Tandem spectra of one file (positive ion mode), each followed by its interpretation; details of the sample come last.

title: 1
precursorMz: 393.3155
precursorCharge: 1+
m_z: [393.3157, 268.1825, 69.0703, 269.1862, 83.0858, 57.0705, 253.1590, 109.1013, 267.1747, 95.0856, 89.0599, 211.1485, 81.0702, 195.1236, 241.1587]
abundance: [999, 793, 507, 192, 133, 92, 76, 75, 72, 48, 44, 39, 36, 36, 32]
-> Tentatively Ergosta-4,6,8(14),22-tetraen-3-one, CC(C)C(C)C=CC(C)C1CCC2=C3C=CC4=CC(=O)CCC4(C)C3CCC21C (C28H40O, [M+H]+). It comes off at 465 s.
Annotated peaks: 57.0705: C4H9+; 69.0703: C5H9+; 81.0702: C6H9+; 83.0858: C6H11+; 95.0856: C7H11+; 109.1013: C8H13+; 211.1485: C16H19+; 241.1587: C17H21O+; 253.1590: C18H21O+; 267.1747: C19H23O+; 268.1825: C19H24O+•; 393.3157: C28H41O+ (precursor)
Ranked candidates for C28H40O [M+H]+: Ergosta-4,6,8(14),22-tetraen-3-one, CC(C)C(C)C=CC(C)C1CCC2=C3C=CC4=CC(=O)CCC4(C)C3CCC21C 0.68; not listed 0.32

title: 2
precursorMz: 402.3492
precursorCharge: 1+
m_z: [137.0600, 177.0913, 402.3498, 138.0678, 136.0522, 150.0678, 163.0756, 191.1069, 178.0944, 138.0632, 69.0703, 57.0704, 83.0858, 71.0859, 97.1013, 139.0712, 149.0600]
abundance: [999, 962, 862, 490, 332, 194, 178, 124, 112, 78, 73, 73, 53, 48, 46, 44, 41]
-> By mass alone: 137.0600 C8H9O2+, 83.0858 C6H11+, 69.0703 C5H9+, 57.0704 C4H9+. No formula scored well. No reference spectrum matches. It comes off at 469 s.

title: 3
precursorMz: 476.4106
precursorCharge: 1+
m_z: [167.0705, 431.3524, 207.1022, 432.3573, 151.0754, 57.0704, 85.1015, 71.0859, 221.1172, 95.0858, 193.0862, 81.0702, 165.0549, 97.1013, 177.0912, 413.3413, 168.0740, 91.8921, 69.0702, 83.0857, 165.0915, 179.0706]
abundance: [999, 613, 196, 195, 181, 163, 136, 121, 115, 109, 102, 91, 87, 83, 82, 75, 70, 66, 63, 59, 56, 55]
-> Ion formula probably C30H54NO3+. The call may need more than this one scan. It comes off at 470 s.
Annotated peaks: 57.0704: C4H9+; 69.0702: C5H9+; 71.0859: C5H11+; 81.0702: C6H9+; 83.0857: C6H11+; 85.1015: C6H13+; 95.0858: C7H11+; 97.1013: C7H13+; 151.0754: C9H11O2+; 165.0549: C9H9O3+; 165.0915: C10H13O2+; 167.0705: C9H11O3+; 177.0912: C11H13O2+; 179.0706: C10H11O3+; 193.0862: C11H13O3+; 207.1022: C12H15O3+; 221.1172: C13H17O3+; 413.3413: C28H45O2+ (loss of C2H9NO); 431.3524: C28H47O3+ (loss of C2H7N)

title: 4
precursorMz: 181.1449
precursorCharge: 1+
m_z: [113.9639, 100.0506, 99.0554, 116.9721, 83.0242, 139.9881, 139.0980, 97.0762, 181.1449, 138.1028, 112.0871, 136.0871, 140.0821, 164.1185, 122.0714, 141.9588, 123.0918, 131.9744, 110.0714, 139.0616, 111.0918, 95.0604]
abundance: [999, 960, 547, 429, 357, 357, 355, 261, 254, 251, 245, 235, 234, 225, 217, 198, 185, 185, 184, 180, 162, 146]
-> Ion formula probably C9H17N4+. The call may need more than this one scan. Much of the strong signal is not assigned to this ion. It comes off at 475 s.

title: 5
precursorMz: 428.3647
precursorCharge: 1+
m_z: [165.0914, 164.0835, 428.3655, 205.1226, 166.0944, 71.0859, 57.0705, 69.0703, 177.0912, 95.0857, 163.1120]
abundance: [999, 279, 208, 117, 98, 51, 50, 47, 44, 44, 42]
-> By mass alone: 165.0914 C10H13O2+, 71.0859 C5H11+. No formula scored well. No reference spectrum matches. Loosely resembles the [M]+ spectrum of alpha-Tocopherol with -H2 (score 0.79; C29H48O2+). It comes off at 470 s.

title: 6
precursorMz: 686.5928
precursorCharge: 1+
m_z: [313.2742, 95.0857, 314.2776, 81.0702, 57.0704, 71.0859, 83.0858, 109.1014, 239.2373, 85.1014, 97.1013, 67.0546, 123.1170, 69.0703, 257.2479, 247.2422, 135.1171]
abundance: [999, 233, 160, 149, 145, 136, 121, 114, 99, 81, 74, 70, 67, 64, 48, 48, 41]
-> Likely formula C40H76O7 ([M+NH4]+, ion C40H80NO7+). It comes off at 462 s.
Annotated peaks: 57.0704: C4H9+; 67.0546: C5H7+; 69.0703: C5H9+; 71.0859: C5H11+; 81.0702: C6H9+; 83.0858: C6H11+; 85.1014: C6H13+; 95.0857: C7H11+; 97.1013: C7H13+; 109.1014: C8H13+; 123.1170: C9H15+; 135.1171: C10H15+; 239.2373: C16H31O+; 247.2422: C18H31+; 257.2479: C16H33O2+; 313.2742: C19H37O3+

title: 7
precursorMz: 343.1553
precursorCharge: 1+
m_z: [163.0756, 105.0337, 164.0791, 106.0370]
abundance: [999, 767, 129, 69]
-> Tentatively Di(propylene glycol) dibenzoate, CC(COCC(C)OC(=O)c1ccccc1)OC(=O)c1ccccc1 (C20H22O5, [M+H]+). Likely class: Benzene and substituted derivatives. It comes off at 465 s.
Annotated peaks: 105.0337: C7H5O+; 163.0756: C10H11O2+
Ranked candidates for C20H22O5 [M+H]+: Di(propylene glycol) dibenzoate, CC(COCC(C)OC(=O)c1ccccc1)OC(=O)c1ccccc1 0.60; 2-(2-benzoyloxypropoxy)propyl benzoate, CC(COC(=O)c1ccccc1)OCC(C)OC(=O)c1ccccc1 0.11; 3-(3-benzoyloxypropoxy)propyl benzoate, O=C(OCCCOCCCOC(=O)c1ccccc1)c1ccccc1 0.10; 2-(1-benzoyloxypropan-2-yloxy)propyl benzoate, CC(COC(=O)c1ccccc1)OC(C)COC(=O)c1ccccc1 0.09; not listed 0.10

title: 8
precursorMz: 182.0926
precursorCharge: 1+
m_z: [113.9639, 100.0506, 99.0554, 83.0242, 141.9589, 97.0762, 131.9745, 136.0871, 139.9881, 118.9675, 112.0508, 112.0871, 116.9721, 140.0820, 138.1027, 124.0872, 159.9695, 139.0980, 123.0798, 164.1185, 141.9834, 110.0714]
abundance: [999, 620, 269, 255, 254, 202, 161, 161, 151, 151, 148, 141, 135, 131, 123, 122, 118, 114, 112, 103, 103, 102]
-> Ion formula probably C8H12N3O2+. It comes off at 481 s.

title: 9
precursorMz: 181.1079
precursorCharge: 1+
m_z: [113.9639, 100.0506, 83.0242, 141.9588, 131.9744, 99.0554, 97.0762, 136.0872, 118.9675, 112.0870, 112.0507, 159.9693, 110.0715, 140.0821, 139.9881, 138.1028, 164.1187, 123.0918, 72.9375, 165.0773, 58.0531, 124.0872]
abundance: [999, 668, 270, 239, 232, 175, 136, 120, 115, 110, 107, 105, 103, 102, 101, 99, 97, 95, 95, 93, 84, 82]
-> Ion formula probably C8H13N4O+. The call may need more than this one scan. It comes off at 473 s.
Annotated peaks: 83.0242: C3H3N2O+ (loss of C5H10N2); 97.0762: C5H9N2+ (loss of C3H4N2O); 99.0554: C4H7N2O+ (loss of C4H6N2); 100.0506: C3H6N3O+ (loss of C5H7N); 110.0715: C5H8N3+ (loss of C3H5NO); 112.0507: C4H6N3O+ (loss of C4H7N); 112.0870: C5H10N3+ (loss of C3H3NO); 123.0918: C7H11N2+ (loss of CH2N2O); 124.0872: C6H10N3+ (loss of C2H3NO); 136.0872: C7H10N3+ (loss of CH3NO); 138.1028: C7H12N3+ (loss of HNCO); 140.0821: C6H10N3O+ (loss of C2H3N); 165.0773: C7H9N4O+ (loss of CH4)

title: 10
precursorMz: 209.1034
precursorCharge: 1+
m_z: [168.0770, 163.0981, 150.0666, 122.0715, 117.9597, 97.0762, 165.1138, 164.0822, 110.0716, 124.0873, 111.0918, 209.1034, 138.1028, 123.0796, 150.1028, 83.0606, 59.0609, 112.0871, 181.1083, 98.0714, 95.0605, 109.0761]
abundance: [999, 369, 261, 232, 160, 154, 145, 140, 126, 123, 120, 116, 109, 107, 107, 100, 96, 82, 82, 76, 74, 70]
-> Ion formula probably C9H13N4O2+. It comes off at 476 s.
Annotated peaks: 59.0609: C2H7N2+; 83.0606: C4H7N2+; 95.0605: C5H7N2+; 97.0762: C5H9N2+; 98.0714: C4H8N3+; 109.0761: C6H9N2+; 110.0716: C5H8N3+ (loss of C4H5NO2); 111.0918: C6H11N2+ (loss of C3H2N2O2); 112.0871: C5H10N3+ (loss of C4H3NO2); 122.0715: C6H8N3+ (loss of C3H5NO2); 123.0796: C6H9N3+•; 124.0873: C6H10N3+ (loss of C3H3NO2); 138.1028: C7H12N3+ (loss of C2HNO2); 150.0666: C7H8N3O+ (loss of C2H5NO); 150.1028: C8H12N3+ (loss of CHNO2); 163.0981: C8H11N4+ (loss of CH2O2); 164.0822: C8H10N3O+ (loss of CH3NO); 165.1138: C8H13N4+ (loss of CO2); 168.0770: C7H10N3O2+ (loss of C2H3N); 181.1083: C8H13N4O+ (loss of CO); 209.1034: C9H13N4O2+ (precursor)

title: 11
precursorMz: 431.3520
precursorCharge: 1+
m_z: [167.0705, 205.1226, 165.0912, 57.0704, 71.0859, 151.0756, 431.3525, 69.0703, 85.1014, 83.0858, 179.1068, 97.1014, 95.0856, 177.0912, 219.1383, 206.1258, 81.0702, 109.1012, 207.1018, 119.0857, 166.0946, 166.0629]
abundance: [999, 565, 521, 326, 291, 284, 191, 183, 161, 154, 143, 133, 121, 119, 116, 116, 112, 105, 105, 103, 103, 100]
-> Likely formula C28H46O3 ([M+H]+, ion C28H47O3+). It comes off at 481 s.
Annotated peaks: 57.0704: C4H9+; 69.0703: C5H9+; 71.0859: C5H11+; 81.0702: C6H9+; 83.0858: C6H11+; 85.1014: C6H13+; 95.0856: C7H11+; 97.1014: C7H13+; 109.1012: C8H13+; 119.0857: C9H11+; 151.0756: C9H11O2+; 165.0912: C10H13O2+; 167.0705: C9H11O3+; 177.0912: C11H13O2+; 179.1068: C11H15O2+; 205.1226: C13H17O2+; 207.1018: C12H15O3+; 219.1383: C14H19O2+; 431.3525: C28H47O3+ (precursor)
Ranked candidates for C28H46O3 [M+H]+: CC(=CCC1=C(O)C(C)=C(C)C(=O)C1=O)CCCC(C)CCCC(C)CCCC(C)C 0.25; CC1=C(C)C2=C(CCC(C)(CCCC(C)CCCC(C)CCCC(C)C)O2)C(=O)C1=O 0.19; 2-hexadecyl-2,7,8-trimethyl-3,4-dihydrochromene-5,6-dione, CCCCCCCCCCCCCCCCC1(C)CCC2=C(O1)C(C)=C(C)C(=O)C2=O 0.03; not listed 0.53

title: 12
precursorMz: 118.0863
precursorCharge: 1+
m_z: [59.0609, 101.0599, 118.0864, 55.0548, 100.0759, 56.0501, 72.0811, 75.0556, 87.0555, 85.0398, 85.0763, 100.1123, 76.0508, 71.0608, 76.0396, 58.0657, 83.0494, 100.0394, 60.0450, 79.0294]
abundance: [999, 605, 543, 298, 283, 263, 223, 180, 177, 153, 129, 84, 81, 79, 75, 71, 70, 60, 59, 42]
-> Ion formula C5H12NO2+; adduct and structure open. It comes off at 463 s.
Annotated peaks: 55.0548: C4H7+ (loss of CH5NO2); 56.0501: C3H6N+ (loss of C2H6O2); 58.0657: C3H8N+ (loss of C2H4O2); 60.0450: C2H6NO+ (loss of C3H6O); 72.0811: C4H10N+ (loss of CH2O2); 76.0396: C2H6NO2+ (loss of C3H6); 83.0494: C5H7O+ (loss of H2O + NH3); 100.0759: C5H10NO+ (loss of H2O); 101.0599: C5H9O2+ (loss of NH3); 118.0864: C5H12NO2+ (precursor)

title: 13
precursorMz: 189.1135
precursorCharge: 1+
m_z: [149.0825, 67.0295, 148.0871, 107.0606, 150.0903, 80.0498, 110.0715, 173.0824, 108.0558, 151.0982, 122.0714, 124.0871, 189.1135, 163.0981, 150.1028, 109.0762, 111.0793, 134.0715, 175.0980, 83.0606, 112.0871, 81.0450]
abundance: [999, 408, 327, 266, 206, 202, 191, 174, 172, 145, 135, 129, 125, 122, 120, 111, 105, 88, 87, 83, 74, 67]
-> Ion formula C10H13N4+; adduct and structure open. A better scan would help confirm this. It comes off at 467 s.
Annotated peaks: 67.0295: C3H3N2+; 80.0498: C5H6N+; 81.0450: C4H5N2+; 83.0606: C4H7N2+; 107.0606: C6H7N2+ (loss of C4H6N2); 108.0558: C5H6N3+ (loss of C5H7N); 109.0762: C6H9N2+ (loss of C4H4N2); 110.0715: C5H8N3+ (loss of C5H5N); 112.0871: C5H10N3+ (loss of C5H3N); 122.0714: C6H8N3+ (loss of C4H5N); 124.0871: C6H10N3+ (loss of C4H3N); 134.0715: C7H8N3+ (loss of C3H5N); 148.0871: C8H10N3+ (loss of C2H3N); 149.0825: C7H9N4+ (loss of C3H4); 150.0903: C7H10N4+•; 150.1028: C8H12N3+ (loss of C2HN); 151.0982: C7H11N4+ (loss of C3H2); 163.0981: C8H11N4+ (loss of C2H2); 173.0824: C9H9N4+ (loss of CH4); 175.0980: C9H11N4+ (loss of CH2); 189.1135: C10H13N4+ (precursor)

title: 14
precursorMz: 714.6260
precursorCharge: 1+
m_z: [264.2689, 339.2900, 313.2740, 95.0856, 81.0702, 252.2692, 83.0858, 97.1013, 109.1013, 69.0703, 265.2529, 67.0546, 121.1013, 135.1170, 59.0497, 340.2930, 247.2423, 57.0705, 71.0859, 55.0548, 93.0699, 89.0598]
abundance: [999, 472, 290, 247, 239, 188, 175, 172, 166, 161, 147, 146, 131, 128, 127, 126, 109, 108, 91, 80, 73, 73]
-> Ion formula probably C42H84NO7+. It comes off at 462 s.
Annotated peaks: 55.0548: C4H7+; 57.0705: C4H9+; 59.0497: C3H7O+; 67.0546: C5H7+; 69.0703: C5H9+; 71.0859: C5H11+; 81.0702: C6H9+; 83.0858: C6H11+; 93.0699: C7H9+; 95.0856: C7H11+; 97.1013: C7H13+; 109.1013: C8H13+; 135.1170: C10H15+; 247.2423: C18H31+; 252.2692: C17H34N+; 264.2689: C18H34N+; 265.2529: C18H33O+; 313.2740: C19H37O3+; 339.2900: C21H39O3+

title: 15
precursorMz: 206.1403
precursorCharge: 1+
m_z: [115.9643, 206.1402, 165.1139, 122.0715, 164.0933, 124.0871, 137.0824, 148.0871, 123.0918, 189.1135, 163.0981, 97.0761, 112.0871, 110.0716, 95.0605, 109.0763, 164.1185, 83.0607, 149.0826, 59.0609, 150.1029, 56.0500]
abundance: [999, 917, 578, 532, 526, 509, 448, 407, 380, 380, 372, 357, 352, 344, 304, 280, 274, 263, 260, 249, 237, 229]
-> Ion formula probably C10H16N5+. It comes off at 476 s.
Annotated peaks: 56.0500: C3H6N+; 59.0609: C2H7N2+; 83.0607: C4H7N2+; 95.0605: C5H7N2+; 97.0761: C5H9N2+; 109.0763: C6H9N2+ (loss of C4H7N3); 110.0716: C5H8N3+ (loss of C5H8N2); 112.0871: C5H10N3+ (loss of C5H6N2); 122.0715: C6H8N3+ (loss of C4H8N2); 123.0918: C7H11N2+ (loss of C3H5N3); 124.0871: C6H10N3+ (loss of C4H6N2); 137.0824: C6H9N4+ (loss of C4H7N); 148.0871: C8H10N3+ (loss of C2H6N2); 149.0826: C7H9N4+ (loss of C3H7N); 150.1029: C8H12N3+ (loss of C2H4N2); 163.0981: C8H11N4+ (loss of C2H5N); 164.0933: C7H10N5+ (loss of C3H6); 164.1185: C9H14N3+ (loss of CH2N2); 165.1139: C8H13N4+ (loss of C2H3N); 189.1135: C10H13N4+ (loss of NH3); 206.1402: C10H16N5+ (precursor)

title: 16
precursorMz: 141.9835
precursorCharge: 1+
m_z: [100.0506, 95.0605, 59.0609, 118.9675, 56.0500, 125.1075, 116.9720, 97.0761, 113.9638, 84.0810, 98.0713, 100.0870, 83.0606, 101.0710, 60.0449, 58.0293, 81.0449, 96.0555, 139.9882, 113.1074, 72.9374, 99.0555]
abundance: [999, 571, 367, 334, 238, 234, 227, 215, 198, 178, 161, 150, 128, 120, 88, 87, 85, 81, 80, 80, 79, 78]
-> No formula scored well. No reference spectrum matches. It comes off at 475 s.

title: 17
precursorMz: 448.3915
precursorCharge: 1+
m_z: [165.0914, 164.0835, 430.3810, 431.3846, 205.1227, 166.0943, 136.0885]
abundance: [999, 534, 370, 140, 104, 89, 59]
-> Losses from the precursor: H2O to 430.3810. Formula candidates: C27H50N3O2+ 0.52. Top candidate: [M+H]+ of C27H49N3O2. Assuming C27H50N3O2+: fragments: 430.3810 C27H48N3O+, 205.1227 C13H17O2+, 165.0914 C10H13O2+. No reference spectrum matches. It comes off at 466 s.

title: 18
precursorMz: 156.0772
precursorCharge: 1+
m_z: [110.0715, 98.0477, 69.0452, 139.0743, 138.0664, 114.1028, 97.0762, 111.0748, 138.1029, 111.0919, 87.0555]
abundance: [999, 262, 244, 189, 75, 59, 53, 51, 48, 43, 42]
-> Likely histidine, NC(Cc1c[nH]cn1)C(=O)O (C6H9N3O2, [M+H]+). It comes off at 469 s.
Annotated peaks: 69.0452: C3H5N2+ (loss of C3H5NO2); 87.0555: C3H7N2O+ (loss of C3H3NO); 97.0762: C5H9N2+ (loss of CHNO2); 110.0715: C5H8N3+ histidine immonium; 138.0664: C6H8N3O+ (loss of H2O); 139.0743: C6H9N3O+•
Ranked candidates for C6H9N3O2 [M+H]+: histidine, NC(Cc1c[nH]cn1)C(=O)O 0.78; not listed 0.22

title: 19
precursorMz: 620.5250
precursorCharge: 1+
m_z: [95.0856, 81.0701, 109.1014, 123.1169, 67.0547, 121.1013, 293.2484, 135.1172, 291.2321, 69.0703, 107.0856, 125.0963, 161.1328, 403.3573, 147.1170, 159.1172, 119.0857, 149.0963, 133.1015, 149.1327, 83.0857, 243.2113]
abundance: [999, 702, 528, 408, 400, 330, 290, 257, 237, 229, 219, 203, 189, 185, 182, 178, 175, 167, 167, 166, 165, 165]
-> Ion formula probably C38H70NO5+. It comes off at 475 s.
Annotated peaks: 67.0547: C5H7+; 69.0703: C5H9+; 81.0701: C6H9+; 83.0857: C6H11+; 95.0856: C7H11+; 107.0856: C8H11+; 109.1014: C8H13+; 119.0857: C9H11+; 123.1169: C9H15+; 125.0963: C8H13O+; 133.1015: C10H13+; 135.1172: C10H15+; 147.1170: C11H15+; 149.0963: C10H13O+; 149.1327: C11H17+; 159.1172: C12H15+; 161.1328: C12H17+; 243.2113: C18H27+; 291.2321: C19H31O2+; 293.2484: C19H33O2+; 403.3573: C27H47O2+

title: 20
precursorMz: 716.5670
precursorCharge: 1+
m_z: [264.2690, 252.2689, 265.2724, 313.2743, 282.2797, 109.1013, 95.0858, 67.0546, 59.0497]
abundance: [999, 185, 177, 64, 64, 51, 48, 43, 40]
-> Likely the lipid HexCer 34:1;O3 (C40H77NO9, [M+H]+). It comes off at 462 s.
Annotated peaks: 59.0497: C3H7O+; 67.0546: C5H7+; 95.0858: C7H11+; 109.1013: C8H13+; 252.2689: C17H34N+; 264.2690: C18H34N+; 282.2797: C18H36NO+; 313.2743: C19H37O3+

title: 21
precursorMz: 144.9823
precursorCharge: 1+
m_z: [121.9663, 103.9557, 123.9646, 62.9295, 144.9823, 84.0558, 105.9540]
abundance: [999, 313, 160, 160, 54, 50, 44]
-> Reads as inorganic or metal-containing ion. It comes off at 477 s.

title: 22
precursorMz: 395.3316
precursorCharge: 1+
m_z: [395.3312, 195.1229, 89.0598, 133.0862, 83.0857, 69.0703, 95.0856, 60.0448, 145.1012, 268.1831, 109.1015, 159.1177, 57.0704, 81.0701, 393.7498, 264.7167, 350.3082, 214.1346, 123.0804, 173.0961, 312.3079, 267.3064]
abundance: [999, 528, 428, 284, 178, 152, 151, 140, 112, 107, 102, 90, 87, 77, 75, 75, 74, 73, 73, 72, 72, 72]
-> Ion formula probably C28H43O+. Another ion of the same compound would help confirm this. It comes off at 477 s.

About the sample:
Sample origin: Mus musculus
Instrument: Q Exactive
Study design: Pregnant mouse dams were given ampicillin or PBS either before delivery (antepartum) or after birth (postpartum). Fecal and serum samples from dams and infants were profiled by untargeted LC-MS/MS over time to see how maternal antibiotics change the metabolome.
Method: C18 positive mode DDA Q Exactive
Material: feces
Title: Maternal Infant Mouse Antibiotics
